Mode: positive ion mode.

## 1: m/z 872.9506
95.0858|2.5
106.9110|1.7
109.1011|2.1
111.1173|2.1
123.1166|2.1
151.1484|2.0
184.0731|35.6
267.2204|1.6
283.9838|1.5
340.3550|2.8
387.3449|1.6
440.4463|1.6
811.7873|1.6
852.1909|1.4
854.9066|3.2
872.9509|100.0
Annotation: By mass alone: 151.1484 C11H19+, 123.1166 C9H15+, 111.1173 C8H15+, 109.1011 C8H13+, 95.0858 C7H11+. Elutes at 4505 s.

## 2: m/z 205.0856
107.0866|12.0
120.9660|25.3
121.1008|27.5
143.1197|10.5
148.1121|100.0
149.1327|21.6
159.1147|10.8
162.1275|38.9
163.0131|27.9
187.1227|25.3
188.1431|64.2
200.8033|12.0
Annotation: By mass alone: 107.0866 C8H11+. Elutes at 4603 s.

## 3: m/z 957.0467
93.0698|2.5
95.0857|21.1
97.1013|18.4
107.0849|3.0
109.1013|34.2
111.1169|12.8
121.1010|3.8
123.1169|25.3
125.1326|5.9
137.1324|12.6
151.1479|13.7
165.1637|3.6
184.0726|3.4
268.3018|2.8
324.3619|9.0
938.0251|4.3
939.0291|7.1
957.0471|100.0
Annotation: By mass alone: 151.1479 C11H19+, 137.1324 C10H17+, 125.1326 C9H17+, 123.1169 C9H15+, 111.1169 C8H15+, 109.1013 C8H13+, 97.1013 C7H13+, 95.0857 C7H11+. Elutes at 4516 s.

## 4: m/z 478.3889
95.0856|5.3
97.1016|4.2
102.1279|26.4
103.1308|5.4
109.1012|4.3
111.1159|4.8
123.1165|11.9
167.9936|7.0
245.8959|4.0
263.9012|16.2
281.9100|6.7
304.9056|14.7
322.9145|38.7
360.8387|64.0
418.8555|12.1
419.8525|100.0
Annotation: By mass alone: 123.1165 C9H15+, 102.1279 C6H16N+, 95.0856 C7H11+. Elutes at 4594 s.

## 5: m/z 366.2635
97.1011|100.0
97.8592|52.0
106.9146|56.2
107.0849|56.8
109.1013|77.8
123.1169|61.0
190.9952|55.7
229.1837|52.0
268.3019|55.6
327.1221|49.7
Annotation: Fragment formulas: 123.1169 C9H15+, 109.1013 C8H13+, 107.0849 C8H11+, 97.1011 C7H13+. Tentative composition C21H36NO4+. Estimated probability 0.74. Elutes at 4556 s.

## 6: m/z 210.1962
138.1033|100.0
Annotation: Ion C12H24N3+, likely [M+H]+ of C12H23N3; structure open. Estimated probability 0.78. Elutes at 4647 s.

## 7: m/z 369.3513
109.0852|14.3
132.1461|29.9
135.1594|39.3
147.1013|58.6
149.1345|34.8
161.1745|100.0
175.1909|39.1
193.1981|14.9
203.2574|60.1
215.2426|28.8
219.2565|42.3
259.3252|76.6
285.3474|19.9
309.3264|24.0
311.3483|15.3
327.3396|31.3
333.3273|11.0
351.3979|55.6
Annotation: Ion formula C27H45+; adduct and structure open. A better scan would help confirm this. Much of the strong signal is not assigned to this ion. Elutes at 4569 s.

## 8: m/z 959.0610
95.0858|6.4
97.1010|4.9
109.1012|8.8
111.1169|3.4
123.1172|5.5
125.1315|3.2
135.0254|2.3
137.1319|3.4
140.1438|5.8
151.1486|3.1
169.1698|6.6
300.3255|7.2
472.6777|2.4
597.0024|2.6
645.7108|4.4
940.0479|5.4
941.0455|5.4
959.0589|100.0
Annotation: By mass alone: 169.1698 C10H21N2+, 140.1438 C9H18N+, 137.1319 C10H17+, 123.1172 C9H15+, 111.1169 C8H15+, 109.1012 C8H13+, 97.1010 C7H13+, 95.0858 C7H11+. Elutes at 4547 s.

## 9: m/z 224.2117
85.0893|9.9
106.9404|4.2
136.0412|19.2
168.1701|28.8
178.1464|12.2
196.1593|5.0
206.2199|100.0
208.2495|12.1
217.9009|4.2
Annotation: Ion formula C13H26N3+; adduct and structure open. A better scan would help confirm this. Much of the strong signal is not assigned to this ion. Elutes at 4598 s.

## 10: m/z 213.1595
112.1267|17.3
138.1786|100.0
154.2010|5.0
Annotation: Tentative composition C11H21N2O2+. Much of the strong signal is not assigned to this ion. Elutes at 4603 s.

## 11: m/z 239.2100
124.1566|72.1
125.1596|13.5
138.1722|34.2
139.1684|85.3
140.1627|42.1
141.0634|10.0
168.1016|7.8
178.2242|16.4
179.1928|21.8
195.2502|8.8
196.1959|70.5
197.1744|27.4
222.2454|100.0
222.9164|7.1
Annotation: Ion formula C14H27N2O+; adduct and structure open. A better scan would help confirm this. Much of the strong signal is not assigned to this ion. Elutes at 4573 s.

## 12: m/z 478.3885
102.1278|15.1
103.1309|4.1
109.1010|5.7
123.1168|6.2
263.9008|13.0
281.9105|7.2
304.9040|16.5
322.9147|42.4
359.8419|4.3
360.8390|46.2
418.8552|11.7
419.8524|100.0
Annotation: By mass alone: 123.1168 C9H15+, 109.1010 C8H13+, 102.1278 C6H16N+. Elutes at 4651 s.

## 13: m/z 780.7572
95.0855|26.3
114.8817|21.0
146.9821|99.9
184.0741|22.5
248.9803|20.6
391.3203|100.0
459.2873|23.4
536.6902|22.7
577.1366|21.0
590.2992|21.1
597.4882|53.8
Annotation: Tentative composition C53H98NO2+. Elutes at 4605 s.

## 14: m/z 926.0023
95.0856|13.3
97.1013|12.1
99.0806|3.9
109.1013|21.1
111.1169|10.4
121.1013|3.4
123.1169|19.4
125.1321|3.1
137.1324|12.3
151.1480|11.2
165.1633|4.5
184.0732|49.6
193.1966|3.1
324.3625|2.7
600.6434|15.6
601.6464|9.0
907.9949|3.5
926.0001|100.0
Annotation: By mass alone: 165.1633 C12H21+, 151.1480 C11H19+, 137.1324 C10H17+, 123.1169 C9H15+, 111.1169 C8H15+, 109.1013 C8H13+, 97.1013 C7H13+, 95.0856 C7H11+. Elutes at 4562 s.

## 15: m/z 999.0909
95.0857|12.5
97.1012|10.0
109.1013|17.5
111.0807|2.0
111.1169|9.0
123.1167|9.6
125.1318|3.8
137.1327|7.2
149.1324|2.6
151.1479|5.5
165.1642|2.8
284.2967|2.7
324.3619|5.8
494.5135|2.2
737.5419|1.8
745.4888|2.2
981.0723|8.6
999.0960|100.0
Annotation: By mass alone: 151.1479 C11H19+, 137.1327 C10H17+, 125.1318 C9H17+, 123.1167 C9H15+, 111.1169 C8H15+, 109.1013 C8H13+, 97.1012 C7H13+, 95.0857 C7H11+. Elutes at 4561 s.

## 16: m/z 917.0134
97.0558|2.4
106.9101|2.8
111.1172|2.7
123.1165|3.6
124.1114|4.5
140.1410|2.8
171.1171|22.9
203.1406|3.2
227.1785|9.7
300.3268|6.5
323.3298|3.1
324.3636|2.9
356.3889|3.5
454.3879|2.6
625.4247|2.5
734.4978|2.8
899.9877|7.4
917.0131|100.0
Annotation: Neutral losses: NH3 to 899.9877. By mass alone: 171.1171 C13H15+, 123.1165 C9H15+, 111.1172 C8H15+. Elutes at 4502 s.

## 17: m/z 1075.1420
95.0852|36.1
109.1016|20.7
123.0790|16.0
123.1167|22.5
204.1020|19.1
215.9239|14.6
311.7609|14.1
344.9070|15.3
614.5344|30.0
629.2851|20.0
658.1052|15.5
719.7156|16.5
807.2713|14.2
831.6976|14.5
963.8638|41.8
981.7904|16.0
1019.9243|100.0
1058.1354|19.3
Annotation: By mass alone: 123.1167 C9H15+, 109.1016 C8H13+, 95.0852 C7H11+. Elutes at 4510 s.

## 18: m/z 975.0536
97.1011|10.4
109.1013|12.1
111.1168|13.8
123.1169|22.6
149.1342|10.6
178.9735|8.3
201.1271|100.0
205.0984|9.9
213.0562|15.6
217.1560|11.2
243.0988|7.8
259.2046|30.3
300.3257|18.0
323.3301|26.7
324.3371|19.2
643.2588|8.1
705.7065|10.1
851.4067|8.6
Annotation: By mass alone: 123.1169 C9H15+, 111.1168 C8H15+, 109.1013 C8H13+, 97.1011 C7H13+. Elutes at 4519 s.

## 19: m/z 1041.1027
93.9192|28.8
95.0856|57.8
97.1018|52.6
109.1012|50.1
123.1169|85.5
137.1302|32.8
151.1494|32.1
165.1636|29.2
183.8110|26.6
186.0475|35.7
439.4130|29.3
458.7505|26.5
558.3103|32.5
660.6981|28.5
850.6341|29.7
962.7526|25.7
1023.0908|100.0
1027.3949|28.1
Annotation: Neutral losses: H2O to 1023.0908. By mass alone: 165.1636 C12H21+, 123.1169 C9H15+, 109.1012 C8H13+, 97.1018 C7H13+, 95.0856 C7H11+. Elutes at 4511 s.

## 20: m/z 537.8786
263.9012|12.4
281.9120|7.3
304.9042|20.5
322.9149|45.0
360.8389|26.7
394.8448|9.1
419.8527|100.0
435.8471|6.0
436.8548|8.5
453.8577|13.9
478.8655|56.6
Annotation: Likely inorganic or metal-containing ion. Estimated probability 0.80. Elutes at 4625 s.

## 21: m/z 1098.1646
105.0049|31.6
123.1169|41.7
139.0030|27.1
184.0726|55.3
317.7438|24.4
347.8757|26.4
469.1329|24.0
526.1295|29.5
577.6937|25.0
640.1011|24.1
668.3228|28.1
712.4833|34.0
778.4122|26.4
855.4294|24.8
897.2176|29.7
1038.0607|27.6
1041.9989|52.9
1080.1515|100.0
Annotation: Neutral losses: H2O to 1080.1515. By mass alone: 123.1169 C9H15+. Elutes at 4550 s.

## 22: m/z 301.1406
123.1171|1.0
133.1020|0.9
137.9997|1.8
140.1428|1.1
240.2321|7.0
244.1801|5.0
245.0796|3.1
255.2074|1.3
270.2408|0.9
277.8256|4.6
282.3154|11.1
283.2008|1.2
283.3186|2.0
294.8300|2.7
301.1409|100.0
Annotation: Neutral losses: C4H8 to 245.0796. By mass alone: 140.1428 C9H18N+, 133.1020 C10H13+, 123.1171 C9H15+. Elutes at 4654 s.

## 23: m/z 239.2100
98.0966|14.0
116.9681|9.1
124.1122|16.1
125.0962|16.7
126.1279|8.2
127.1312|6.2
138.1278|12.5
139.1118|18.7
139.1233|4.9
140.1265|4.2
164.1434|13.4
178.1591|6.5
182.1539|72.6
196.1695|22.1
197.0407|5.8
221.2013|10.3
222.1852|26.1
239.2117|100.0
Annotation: Main product ions: 222.1852 C14H24NO+, 196.1695 C12H22NO+, 182.1539 C11H20NO+. Ion C14H27N2O+, likely [M+H]+ of C14H26N2O; structure open. Estimated probability 0.71. Elutes at 4509 s.

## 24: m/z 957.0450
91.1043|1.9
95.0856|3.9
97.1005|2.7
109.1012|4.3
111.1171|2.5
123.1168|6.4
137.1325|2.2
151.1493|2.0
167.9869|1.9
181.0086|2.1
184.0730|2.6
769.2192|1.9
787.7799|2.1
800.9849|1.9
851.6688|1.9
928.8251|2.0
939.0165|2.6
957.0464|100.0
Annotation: By mass alone: 151.1493 C11H19+, 137.1325 C10H17+, 123.1168 C9H15+, 111.1171 C8H15+, 109.1012 C8H13+, 97.1005 C7H13+, 95.0856 C7H11+. Elutes at 4575 s.

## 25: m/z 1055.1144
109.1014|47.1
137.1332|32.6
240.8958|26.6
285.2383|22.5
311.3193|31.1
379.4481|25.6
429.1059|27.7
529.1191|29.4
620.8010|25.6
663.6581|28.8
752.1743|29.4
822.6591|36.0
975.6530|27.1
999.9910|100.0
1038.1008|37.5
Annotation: By mass alone: 137.1332 C10H17+, 109.1014 C8H13+. Elutes at 4501 s.

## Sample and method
Organism or sample type: Homo sapiens
MS platform: LTQ Orbitrap Velos
Method: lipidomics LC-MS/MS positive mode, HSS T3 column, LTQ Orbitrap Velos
Treatment: icMERS-CoV infection
Material: primary human airway epithelial cells
Time: 48 h
Project: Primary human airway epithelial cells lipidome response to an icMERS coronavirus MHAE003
